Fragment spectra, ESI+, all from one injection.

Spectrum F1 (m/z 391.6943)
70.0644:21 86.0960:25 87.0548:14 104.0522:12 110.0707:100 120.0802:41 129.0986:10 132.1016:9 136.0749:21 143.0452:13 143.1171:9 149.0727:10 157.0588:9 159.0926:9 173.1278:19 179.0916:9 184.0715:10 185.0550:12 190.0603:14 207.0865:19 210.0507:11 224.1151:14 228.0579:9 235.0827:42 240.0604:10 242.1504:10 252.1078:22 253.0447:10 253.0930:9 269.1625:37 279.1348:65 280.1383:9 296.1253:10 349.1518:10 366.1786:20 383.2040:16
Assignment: Fragments with one fitting formula: 173.1278 C8H17N2O2+, 143.1171 C7H15N2O+, 136.0749 C8H10NO+, 132.1016 C6H14NO2+, 110.0707 C5H8N3+, 87.0548 C3H7N2O+, 86.0960 C5H12N+, 70.0644 C4H8N+. RT = 2.8 min

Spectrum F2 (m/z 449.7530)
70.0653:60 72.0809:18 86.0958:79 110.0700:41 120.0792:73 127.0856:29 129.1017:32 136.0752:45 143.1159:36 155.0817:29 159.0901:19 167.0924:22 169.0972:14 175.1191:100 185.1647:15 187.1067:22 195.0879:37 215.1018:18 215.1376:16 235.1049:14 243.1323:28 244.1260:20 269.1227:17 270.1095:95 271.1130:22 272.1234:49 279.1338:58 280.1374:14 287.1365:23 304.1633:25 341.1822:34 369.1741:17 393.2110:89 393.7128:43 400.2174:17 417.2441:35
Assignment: Fragments with one fitting formula: 167.0924 C7H11N4O+, 136.0752 C8H10NO+, 129.1017 C6H13N2O+, 86.0958 C5H12N+, 72.0809 C4H10N+, 70.0653 C4H8N+. RT = 3.0 min

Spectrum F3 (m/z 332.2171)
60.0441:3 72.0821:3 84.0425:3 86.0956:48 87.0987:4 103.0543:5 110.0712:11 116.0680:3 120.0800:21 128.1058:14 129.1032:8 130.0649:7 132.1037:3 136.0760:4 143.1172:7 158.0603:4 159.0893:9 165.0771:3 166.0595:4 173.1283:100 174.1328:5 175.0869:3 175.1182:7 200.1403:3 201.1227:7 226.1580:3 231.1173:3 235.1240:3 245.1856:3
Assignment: Best ion formula, uncertain: C15H30N3O5+. A better scan would help confirm this. Estimated probability 0.78. RT = 3.0 min.
Chance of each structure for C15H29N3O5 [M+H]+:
0.24 Ser-Ile-Ile, CCC(C)C(NC(=O)C(NC(=O)C(N)CO)C(C)CC)C(=O)O
0.07 Ser-Ile-Leu, CCC(C)C(NC(=O)C(N)CO)C(=O)NC(CC(C)C)C(=O)O
0.07 Ser-Leu-Leu, CC(C)CC(NC(=O)C(CC(C)C)NC(=O)C(N)CO)C(=O)O
0.06 Thr-Val-Leu, CC(C)CC(NC(=O)C(NC(=O)C(N)C(C)O)C(C)C)C(=O)O
0.05 Ser-Leu-Ile, CCC(C)C(NC(=O)C(CC(C)C)NC(=O)C(N)CO)C(=O)O
0.51 none of these
Assigned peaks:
201.1227 = C9H17N2O3+ loss of C6H13NO2
173.1283 = C8H17N2O2+ loss of C7H13NO3
166.0595 = C7H8N3O2+ loss of C8H22O3
143.1172 = C7H15N2O+ loss of C8H15NO4
130.0649 = C9H8N+
128.1058 = C7H14NO+
110.0712 = C5H8N3+
103.0543 = C8H7+
86.0956 = C5H12N+

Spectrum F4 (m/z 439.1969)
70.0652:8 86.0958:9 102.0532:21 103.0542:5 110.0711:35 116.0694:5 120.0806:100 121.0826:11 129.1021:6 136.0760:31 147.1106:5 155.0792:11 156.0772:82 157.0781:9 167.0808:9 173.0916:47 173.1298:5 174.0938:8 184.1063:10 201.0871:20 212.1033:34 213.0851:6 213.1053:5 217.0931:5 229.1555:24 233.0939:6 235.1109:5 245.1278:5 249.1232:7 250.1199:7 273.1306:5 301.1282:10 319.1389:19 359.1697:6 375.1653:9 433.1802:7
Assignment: Fragments with one fitting formula: 173.0916 C7H13N2O3+, 167.0808 C8H11N2O2+, 129.1021 C6H13N2O+, 110.0711 C5H8N3+, 86.0958 C5H12N+, 70.0652 C4H8N+. RT = 2.8 min

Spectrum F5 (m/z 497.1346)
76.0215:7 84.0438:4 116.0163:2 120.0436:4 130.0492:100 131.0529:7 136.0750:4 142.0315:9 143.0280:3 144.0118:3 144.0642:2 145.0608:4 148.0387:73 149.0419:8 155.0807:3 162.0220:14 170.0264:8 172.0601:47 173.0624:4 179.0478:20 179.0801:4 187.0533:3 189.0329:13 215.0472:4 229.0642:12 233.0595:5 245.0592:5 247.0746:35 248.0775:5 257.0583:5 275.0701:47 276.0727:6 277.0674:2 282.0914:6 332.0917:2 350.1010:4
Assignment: Ion C20H25N4O9S+, likely [M+H]+ of C20H24N4O9S; structure open. Class: Carboxylic acids and derivatives. Estimated probability 0.81. RT = 2.9 min.
Chance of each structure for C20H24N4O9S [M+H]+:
0.10 CC(=O)NC(CCC(=O)NC(CSC(=O)c1ccccc1NC=O)C(=O)NCC(=O)O)C(=O)O (in silico)
0.90 none of these
Assigned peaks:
350.1010 = C12H20N3O7S+ loss of C8H5NO2
282.0914 = C8H16N3O8+
275.0701 = C18H11O3+
245.0592 = C17H9O2+
233.0595 = C16H9O2+
229.0642 = C17H9O+
172.0601 = C7H10NO4+
170.0264 = C7H8NO2S+
162.0220 = C5H8NO3S+
148.0387 = C8H6NO2+
145.0608 = C5H9N2O3+
142.0315 = C6H8NOS+
130.0492 = C5H8NO3+
84.0438 = C4H6NO+
76.0215 = C2H6NS+

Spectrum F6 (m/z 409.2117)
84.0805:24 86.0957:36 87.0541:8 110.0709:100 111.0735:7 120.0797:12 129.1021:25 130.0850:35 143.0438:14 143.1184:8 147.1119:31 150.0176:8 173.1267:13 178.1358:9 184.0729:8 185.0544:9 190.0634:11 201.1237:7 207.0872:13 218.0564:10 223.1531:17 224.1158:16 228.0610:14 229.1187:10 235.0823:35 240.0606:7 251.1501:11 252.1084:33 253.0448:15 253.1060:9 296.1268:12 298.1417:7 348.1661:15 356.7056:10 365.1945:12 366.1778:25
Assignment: Fragments with one fitting formula: 147.1119 C6H15N2O2+, 129.1021 C6H13N2O+, 110.0709 C5H8N3+, 86.0957 C5H12N+, 84.0805 C5H10N+. RT = 3.1 min

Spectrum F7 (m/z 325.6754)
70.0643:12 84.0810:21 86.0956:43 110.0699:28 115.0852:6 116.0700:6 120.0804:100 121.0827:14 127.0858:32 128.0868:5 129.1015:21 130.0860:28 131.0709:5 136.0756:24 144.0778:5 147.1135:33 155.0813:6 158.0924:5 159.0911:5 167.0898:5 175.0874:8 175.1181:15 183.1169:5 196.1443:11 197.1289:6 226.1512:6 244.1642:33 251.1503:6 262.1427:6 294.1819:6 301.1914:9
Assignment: Fragments with one fitting formula: 116.0700 C5H10NO2+, 86.0956 C5H12N+, 84.0810 C5H10N+, 70.0643 C4H8N+. RT = 2.8 min

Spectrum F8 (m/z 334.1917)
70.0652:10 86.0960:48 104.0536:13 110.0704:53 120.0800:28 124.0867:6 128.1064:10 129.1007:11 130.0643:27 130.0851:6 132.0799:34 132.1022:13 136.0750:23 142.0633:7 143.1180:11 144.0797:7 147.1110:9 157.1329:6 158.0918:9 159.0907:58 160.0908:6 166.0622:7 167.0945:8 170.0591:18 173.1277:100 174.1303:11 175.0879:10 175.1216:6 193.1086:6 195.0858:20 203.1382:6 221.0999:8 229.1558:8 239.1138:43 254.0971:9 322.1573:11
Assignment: Fragments with one fitting formula: 173.1277 C8H17N2O2+, 159.0907 C10H11N2+, 158.0918 C6H12N3O2+, 157.1329 C8H17N2O+, 144.0797 C10H10N+, 136.0750 C8H10NO+, 132.0799 C9H10N+, 130.0643 C9H8N+, 128.1064 C7H14NO+, 124.0867 C6H10N3+, 110.0704 C5H8N3+, 86.0960 C5H12N+, 70.0652 C4H8N+. RT = 2.9 min

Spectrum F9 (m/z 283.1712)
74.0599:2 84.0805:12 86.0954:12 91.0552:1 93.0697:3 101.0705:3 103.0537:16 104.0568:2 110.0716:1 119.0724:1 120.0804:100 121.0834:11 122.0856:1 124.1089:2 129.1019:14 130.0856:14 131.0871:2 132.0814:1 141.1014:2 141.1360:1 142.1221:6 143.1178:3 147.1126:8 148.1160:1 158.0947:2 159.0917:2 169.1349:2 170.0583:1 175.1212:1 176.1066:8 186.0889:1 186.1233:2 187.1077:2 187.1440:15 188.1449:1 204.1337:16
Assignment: Unassigned. RT = 2.8 min

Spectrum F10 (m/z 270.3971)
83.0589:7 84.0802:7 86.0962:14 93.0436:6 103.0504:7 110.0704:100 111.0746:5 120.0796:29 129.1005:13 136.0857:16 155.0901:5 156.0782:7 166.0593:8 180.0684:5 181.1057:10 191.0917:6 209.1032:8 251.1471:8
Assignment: No confident match or formula. RT = 2.9 min

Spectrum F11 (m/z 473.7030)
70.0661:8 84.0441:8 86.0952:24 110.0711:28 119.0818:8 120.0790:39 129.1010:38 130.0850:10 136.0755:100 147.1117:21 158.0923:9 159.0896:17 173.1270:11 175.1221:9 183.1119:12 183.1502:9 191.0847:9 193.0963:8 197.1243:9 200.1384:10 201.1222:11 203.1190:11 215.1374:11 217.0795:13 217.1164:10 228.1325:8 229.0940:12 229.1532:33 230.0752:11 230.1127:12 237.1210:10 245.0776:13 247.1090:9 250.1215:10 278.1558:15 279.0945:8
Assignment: Fragments with one fitting formula: 147.1117 C6H15N2O2+, 136.0755 C8H10NO+, 110.0711 C5H8N3+, 84.0441 C4H6NO+. RT = 3.0 min

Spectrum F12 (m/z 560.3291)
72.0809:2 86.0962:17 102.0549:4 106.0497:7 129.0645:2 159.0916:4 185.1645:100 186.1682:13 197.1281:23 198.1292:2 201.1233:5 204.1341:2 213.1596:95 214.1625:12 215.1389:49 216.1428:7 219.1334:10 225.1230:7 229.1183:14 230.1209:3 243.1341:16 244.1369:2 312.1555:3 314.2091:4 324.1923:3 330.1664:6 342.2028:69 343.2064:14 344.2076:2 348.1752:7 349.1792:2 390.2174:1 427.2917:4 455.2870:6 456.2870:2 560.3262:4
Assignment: Tentatively CCC(C)C(NC(=O)C(NC(=O)C(CC(C)C)NC(=O)C(N)CCC(=O)O)C(C)C)C(=O)NC(CO)C(=O)O or a related isomer (C25H45N5O9, [M+H]+). Estimated probability 0.52. RT = 2.9 min.
Assigned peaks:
560.3262 = C25H46N5O9+ precursor
348.1752 = C14H26N3O7+
342.2028 = C18H30O6+•
229.1183 = C10H17N2O4+
225.1230 = C11H17N2O3+
219.1334 = C9H19N2O4+
215.1389 = C10H19N2O3+
213.1596 = C11H21N2O2+
201.1233 = C9H17N2O3+
197.1281 = C10H17N2O2+
185.1645 = C10H21N2O+
159.0916 = C10H11N2+
106.0497 = C3H8NO3+
102.0549 = C4H8NO2+
86.0962 = C5H12N+

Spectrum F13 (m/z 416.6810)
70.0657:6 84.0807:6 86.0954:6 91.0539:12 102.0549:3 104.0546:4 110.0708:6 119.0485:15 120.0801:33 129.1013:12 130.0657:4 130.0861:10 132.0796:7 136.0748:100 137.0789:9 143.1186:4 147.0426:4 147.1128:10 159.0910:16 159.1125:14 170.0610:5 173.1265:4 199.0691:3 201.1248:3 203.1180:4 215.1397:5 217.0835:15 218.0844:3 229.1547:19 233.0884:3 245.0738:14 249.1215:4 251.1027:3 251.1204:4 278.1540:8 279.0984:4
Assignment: Fragments with one fitting formula: 159.1125 C7H15N2O2+, 159.0910 C10H11N2+, 147.1128 C6H15N2O2+, 136.0748 C8H10NO+, 132.0796 C9H10N+, 130.0861 C6H12NO2+, 110.0708 C5H8N3+, 91.0539 C7H7+, 84.0807 C5H10N+. RT = 2.9 min

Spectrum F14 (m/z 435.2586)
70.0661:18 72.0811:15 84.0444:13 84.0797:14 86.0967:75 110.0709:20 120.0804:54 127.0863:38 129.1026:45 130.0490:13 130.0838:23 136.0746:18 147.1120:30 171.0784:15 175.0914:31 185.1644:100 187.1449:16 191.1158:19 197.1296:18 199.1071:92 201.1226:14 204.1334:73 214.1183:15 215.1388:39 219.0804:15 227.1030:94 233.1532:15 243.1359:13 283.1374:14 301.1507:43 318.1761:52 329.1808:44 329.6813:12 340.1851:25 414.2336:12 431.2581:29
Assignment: Fragments with one fitting formula: 147.1120 C6H15N2O2+, 130.0490 C5H8NO3+, 127.0863 C6H11N2O+, 110.0709 C5H8N3+, 86.0967 C5H12N+, 84.0444 C4H6NO+, 72.0811 C4H10N+. RT = 3.0 min

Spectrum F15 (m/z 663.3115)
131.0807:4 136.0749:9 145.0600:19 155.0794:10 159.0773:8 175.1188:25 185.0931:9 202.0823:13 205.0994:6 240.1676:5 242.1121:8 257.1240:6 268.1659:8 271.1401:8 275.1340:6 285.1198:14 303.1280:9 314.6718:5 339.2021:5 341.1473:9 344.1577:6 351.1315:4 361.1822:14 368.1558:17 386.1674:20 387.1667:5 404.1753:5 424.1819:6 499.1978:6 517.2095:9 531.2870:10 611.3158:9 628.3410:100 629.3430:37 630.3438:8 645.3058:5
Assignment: Fragments with one fitting formula: 145.0600 C5H9N2O3+, 136.0749 C8H10NO+. RT = 3.1 min

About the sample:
Source: Mus musculus
Mass spectrometer: impact
Study design: Untargeted LC-MS/MS metabolomics of a large set of mouse-derived samples arranged in 96-well plates, with solvent blanks, 50% methanol controls and standard mix QCs.
Sample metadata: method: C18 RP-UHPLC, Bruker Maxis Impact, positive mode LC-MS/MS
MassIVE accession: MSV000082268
